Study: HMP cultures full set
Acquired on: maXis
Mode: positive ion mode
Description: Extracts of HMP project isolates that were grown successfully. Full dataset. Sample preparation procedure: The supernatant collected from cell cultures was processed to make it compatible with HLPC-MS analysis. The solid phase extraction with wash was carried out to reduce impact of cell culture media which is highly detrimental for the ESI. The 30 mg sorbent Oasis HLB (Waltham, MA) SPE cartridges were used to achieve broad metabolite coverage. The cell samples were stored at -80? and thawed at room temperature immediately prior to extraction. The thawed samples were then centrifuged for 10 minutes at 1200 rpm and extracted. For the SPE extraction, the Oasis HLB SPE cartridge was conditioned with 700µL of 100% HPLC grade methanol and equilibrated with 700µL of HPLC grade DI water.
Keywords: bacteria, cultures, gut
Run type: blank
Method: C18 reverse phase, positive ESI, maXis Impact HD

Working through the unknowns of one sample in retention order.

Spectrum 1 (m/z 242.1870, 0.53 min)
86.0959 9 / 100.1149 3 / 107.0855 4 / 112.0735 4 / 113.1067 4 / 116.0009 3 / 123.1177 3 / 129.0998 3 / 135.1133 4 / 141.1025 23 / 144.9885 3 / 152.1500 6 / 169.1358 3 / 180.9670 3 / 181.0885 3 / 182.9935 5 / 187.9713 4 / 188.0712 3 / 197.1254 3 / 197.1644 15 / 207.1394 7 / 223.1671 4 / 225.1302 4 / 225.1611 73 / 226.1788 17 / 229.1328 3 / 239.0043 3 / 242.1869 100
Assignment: Ion C12H24N3O2+, likely [M+H]+ of C12H23N3O2; structure open.

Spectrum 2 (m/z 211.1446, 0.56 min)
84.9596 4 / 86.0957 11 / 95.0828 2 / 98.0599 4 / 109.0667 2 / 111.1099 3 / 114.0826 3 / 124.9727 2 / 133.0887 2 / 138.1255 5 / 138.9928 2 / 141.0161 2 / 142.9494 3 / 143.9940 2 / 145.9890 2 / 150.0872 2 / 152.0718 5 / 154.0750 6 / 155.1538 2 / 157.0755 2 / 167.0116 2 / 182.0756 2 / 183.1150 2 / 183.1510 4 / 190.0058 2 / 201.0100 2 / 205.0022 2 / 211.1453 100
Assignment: Ion formula probably C11H19N2O2+.

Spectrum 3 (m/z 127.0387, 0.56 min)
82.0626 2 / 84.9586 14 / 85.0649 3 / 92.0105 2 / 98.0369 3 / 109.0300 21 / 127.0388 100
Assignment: Ion formula probably C6H7O3+.

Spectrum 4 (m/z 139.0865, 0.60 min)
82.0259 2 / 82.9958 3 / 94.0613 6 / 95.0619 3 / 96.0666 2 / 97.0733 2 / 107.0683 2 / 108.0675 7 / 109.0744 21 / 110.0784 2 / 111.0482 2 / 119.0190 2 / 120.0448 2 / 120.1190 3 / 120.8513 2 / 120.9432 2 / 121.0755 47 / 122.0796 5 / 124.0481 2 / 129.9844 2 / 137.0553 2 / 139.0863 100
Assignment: Ion C7H11N2O+, likely [M+H]+ of C7H10N2O; structure open. This scan alone may not settle the call.
Assigned peaks: 139.0863: C7H11N2O+ precursor; 121.0755: C7H9N2+ loss of H2O; 108.0675: C6H8N2+•

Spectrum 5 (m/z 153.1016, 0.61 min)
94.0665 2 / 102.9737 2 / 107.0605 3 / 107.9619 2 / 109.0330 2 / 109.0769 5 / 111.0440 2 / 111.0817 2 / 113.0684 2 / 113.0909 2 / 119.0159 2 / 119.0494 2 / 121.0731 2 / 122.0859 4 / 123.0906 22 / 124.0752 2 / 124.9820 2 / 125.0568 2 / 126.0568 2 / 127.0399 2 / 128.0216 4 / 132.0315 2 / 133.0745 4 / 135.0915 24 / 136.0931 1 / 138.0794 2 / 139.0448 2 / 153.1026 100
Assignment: Ion formula probably C8H13N2O+. This scan alone may not settle the call.
Assigned peaks: 153.1026: C8H13N2O+ precursor; 135.0915: C8H11N2+ loss of H2O; 124.0752: C7H10NO+ loss of CH3N; 123.0906: C7H11N2+ loss of CH2O; 109.0769: C6H9N2+ loss of C2H4O; 107.0605: C6H7N2+ loss of C2H6O
Structure candidates for C8H12N2O [M+H]+, most likely first: CCc1cnc(CCO)cn1 (in silico): 0.06; Cc1cc(N)c(CCO)cn1 (in silico): 0.04; Cc1cnc(CCO)c(C)n1 (in silico): 0.03; none of these: 0.87

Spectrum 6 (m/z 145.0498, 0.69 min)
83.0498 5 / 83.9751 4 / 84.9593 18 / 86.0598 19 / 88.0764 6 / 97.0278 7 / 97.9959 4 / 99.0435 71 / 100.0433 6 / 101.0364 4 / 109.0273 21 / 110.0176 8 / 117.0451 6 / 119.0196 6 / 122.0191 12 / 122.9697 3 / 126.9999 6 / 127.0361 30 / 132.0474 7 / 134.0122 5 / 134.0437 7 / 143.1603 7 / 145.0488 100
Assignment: Composition C6H9O4+; not identified further.

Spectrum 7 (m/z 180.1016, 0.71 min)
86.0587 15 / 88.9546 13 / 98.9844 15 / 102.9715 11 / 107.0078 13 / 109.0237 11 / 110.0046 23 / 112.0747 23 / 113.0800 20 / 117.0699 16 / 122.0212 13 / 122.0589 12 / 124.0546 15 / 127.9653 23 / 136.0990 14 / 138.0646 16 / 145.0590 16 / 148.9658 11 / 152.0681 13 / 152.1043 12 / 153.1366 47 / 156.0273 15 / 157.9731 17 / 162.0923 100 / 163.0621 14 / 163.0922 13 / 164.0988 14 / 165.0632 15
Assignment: Low-mass fragments fit 117.0699 C9H9+, 86.0587 C4H8NO+. Formula: undetermined. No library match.

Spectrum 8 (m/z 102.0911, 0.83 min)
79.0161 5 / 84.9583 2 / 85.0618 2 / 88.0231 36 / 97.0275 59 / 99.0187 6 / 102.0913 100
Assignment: Ion formula probably C5H12NO+. This scan alone may not settle the call.

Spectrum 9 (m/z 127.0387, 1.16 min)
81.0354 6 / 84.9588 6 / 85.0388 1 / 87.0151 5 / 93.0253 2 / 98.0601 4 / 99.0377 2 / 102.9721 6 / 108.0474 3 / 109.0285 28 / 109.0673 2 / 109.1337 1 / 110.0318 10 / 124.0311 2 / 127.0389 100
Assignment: Composition C6H7O3+; not identified further. This scan alone may not settle the call.

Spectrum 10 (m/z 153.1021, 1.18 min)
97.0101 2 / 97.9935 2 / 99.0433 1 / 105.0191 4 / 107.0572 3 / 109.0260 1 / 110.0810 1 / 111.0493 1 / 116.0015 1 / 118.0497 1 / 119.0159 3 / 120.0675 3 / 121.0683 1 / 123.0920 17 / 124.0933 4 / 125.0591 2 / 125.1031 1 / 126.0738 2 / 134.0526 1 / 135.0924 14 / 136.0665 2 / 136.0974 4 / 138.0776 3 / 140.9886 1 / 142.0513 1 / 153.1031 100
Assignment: Ion C8H13N2O+, likely [M+H]+ of C8H12N2O; structure open.
Assigned peaks: 153.1031: C8H13N2O+ precursor; 138.0776: C7H10N2O+•; 135.0924: C8H11N2+ loss of H2O; 123.0920: C7H11N2+ loss of CH2O; 120.0675: C7H8N2+•

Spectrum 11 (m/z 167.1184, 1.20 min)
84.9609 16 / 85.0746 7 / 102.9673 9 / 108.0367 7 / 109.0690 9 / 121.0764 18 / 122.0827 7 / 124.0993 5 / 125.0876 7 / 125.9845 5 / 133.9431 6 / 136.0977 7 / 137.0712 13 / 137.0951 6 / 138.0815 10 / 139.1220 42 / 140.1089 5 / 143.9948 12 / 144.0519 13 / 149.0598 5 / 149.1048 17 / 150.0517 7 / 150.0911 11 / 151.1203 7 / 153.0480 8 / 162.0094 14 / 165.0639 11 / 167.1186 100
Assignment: Ion C9H15N2O+, likely [M+H]+ of C9H14N2O; structure open.

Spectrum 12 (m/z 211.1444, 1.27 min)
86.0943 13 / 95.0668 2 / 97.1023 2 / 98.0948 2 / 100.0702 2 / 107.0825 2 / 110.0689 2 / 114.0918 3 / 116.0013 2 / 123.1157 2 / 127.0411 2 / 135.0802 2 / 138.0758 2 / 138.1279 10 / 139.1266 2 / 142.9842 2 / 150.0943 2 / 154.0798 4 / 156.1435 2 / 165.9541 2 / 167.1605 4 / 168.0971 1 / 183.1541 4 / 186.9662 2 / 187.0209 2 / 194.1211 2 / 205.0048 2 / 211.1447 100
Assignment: Ion formula probably C11H19N2O2+.

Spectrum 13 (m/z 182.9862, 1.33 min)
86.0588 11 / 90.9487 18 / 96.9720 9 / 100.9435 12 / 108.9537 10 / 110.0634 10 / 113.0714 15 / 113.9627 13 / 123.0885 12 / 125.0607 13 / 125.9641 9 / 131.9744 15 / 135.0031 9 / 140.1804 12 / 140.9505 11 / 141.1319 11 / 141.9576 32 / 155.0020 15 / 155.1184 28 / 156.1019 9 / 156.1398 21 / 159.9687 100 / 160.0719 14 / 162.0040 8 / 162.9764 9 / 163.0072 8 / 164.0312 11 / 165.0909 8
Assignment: Ion formula probably C9H4NaOS+. This scan alone may not settle the call. Much of the strong signal is not assigned to this ion.

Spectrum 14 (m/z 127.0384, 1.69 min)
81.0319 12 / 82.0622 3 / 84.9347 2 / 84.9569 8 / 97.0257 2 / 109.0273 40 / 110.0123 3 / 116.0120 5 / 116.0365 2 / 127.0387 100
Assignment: Composition C6H7O3+; not identified further. This scan alone may not settle the call.
Assigned peaks: 127.0387: C6H7O3+ precursor; 109.0273: C6H5O2+ loss of H2O

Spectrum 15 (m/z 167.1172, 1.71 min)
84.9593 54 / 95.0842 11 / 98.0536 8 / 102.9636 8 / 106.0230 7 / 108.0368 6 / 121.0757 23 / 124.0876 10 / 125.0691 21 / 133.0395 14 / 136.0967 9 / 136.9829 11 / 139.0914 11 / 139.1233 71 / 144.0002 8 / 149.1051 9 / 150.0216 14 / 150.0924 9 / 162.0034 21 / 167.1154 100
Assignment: Precursor loses C3H6 to 125.0691, C2H6O to 121.0757. Low-mass fragments fit 139.1233 C8H15N2+. Formula: undetermined. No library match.

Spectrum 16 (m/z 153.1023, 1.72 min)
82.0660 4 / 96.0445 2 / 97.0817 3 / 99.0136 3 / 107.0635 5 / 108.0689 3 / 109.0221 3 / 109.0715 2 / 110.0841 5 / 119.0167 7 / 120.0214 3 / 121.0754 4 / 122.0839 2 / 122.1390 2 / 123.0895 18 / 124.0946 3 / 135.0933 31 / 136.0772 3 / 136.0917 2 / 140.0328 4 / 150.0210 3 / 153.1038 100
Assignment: Precursor loses CH4O to 121.0754. Low-mass fragments fit 121.0754 C7H9N2+, 82.0660 C5H8N+. Formula: undetermined. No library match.

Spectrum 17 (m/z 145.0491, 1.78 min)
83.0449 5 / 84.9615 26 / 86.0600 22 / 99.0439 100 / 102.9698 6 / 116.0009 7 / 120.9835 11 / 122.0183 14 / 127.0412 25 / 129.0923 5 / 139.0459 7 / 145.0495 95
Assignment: Composition C6H9O4+; not identified further. This scan alone may not settle the call.
Assigned peaks: 145.0495: C6H9O4+ precursor; 99.0439: C5H7O2+ loss of CH2O2

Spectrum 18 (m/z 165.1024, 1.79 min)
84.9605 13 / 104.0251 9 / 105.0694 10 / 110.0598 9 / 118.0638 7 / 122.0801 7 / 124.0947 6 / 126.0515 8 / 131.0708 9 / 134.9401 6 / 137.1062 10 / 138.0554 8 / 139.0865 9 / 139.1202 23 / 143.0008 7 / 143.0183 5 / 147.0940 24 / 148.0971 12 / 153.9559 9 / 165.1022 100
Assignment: Ion formula probably C9H13N2O+. This scan alone may not settle the call.

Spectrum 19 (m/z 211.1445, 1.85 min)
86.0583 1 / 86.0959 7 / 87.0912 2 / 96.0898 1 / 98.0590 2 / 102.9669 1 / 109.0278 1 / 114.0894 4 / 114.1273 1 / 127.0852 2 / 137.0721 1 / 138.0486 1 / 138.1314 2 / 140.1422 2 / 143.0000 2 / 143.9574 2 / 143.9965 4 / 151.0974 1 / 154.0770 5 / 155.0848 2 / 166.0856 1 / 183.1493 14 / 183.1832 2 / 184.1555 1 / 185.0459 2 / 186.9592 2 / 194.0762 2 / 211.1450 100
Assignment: Tentatively Cyclo(proline-leucine), CC(C)CC1NC(=O)C2CCCN2C1=O or a related isomer (C11H18N2O2, [M+H]+).
